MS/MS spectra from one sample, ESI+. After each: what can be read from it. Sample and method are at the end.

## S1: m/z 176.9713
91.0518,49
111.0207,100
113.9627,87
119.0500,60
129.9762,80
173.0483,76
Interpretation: Ion formula probably CH7O6P2+. Much of the strong signal is not assigned to this ion. Retention time: 195 s.

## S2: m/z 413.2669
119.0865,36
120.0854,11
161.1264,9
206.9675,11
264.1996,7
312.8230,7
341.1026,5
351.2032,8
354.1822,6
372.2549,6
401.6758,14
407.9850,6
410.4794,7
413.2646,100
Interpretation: Ion formula probably C24H38NaO4+. A better scan would help confirm this. Retention time: 500 s.

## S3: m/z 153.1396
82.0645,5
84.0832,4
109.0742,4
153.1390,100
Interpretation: Ion formula probably C9H17N2+. A better scan would help confirm this. Retention time: 599 s.

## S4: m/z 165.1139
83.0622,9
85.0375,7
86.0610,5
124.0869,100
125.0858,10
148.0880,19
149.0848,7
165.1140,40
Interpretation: Precursor loses NH3 to 148.0880. Ion formula probably C8H13N4+. A better scan would help confirm this. Confidence 0.84. Retention time: 464 s.

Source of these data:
Mass spectrometer: maXis
Study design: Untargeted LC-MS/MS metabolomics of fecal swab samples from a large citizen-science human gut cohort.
Sample metadata: run type: blank
Dataset: AmericanGut3K dataset
Keywords: Fecal
MassIVE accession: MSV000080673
